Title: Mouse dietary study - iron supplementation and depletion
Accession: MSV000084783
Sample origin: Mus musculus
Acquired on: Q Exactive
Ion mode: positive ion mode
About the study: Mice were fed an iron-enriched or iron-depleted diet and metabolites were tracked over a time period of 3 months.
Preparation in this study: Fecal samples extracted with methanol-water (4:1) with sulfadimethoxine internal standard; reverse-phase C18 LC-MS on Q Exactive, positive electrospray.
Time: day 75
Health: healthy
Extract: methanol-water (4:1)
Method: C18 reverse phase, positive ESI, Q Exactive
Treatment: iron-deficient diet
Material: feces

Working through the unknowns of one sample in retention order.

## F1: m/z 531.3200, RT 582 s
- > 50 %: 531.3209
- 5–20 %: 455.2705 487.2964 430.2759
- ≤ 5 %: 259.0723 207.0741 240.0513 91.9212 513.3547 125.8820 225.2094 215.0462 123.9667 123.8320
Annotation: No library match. Tentative formulas, best first: C31H44N2NaO4+ (score 0.12, explains 77%).

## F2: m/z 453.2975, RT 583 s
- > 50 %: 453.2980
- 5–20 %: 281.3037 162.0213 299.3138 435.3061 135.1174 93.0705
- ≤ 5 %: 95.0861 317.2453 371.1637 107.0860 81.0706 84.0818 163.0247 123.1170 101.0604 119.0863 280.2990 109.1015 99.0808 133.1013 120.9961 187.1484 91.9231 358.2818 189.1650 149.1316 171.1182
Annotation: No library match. No formula scored well. Low-mass fragments fit 135.1174 C10H15+, 133.1013 C10H13+, 123.1170 C9H15+, 119.0863 C9H11+, 109.1015 C8H13+, 107.0860 C8H11+, 101.0604 C5H9O2+, 99.0808 C6H11O+, 95.0861 C7H11+, 93.0705 C7H9+, 81.0706 C6H9+.

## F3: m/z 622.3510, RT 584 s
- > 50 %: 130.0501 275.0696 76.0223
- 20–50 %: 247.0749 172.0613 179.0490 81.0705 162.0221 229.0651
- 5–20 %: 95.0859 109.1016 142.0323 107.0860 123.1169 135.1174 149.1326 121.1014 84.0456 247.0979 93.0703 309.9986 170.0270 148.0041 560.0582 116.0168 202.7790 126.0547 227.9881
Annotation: C32H52N3O7S+; most likely C32H51N3O7S as [M+H]+. No structure assigned.
Possible structures for C32H51N3O7S [M+H]+ (probability): CC(=O)NC(CCC(=O)NC(CS)C(=O)NCC(=O)OCC=C(C)CCC=C(C)CCC=C(C)CCC=C(C)C)C(=O)O (in silico), p=0.08 | CC(=O)NC(CCC(=O)NC(CSCC=C(C)CCC=C(C)CCC=C(C)CCC=C(C)C)C(=O)NCC(=O)O)C(=O)O (in silico), p=0.03 | other, p=0.89
Annotated peaks: m/z 76.0223 C2H6NS+ | m/z 81.0705 C6H9+ | m/z 93.0703 C7H9+ | m/z 95.0859 C7H11+ | m/z 107.0860 C8H11+ | m/z 109.1016 C8H13+ | m/z 116.0168 C4H6NOS+ | m/z 121.1014 C9H13+ | m/z 123.1169 C9H15+ | m/z 126.0547 C6H8NO2+ | m/z 130.0501 C5H8NO3+ | m/z 135.1174 C10H15+ | m/z 142.0323 C6H8NOS+ | m/z 149.1326 C11H17+ | m/z 162.0221 C5H8NO3S+ | m/z 170.0270 C7H8NO2S+ | m/z 172.0613 C7H10NO4+ | m/z 247.0979 C14H15O4+ | m/z 275.0696 C10H15N2O5S+
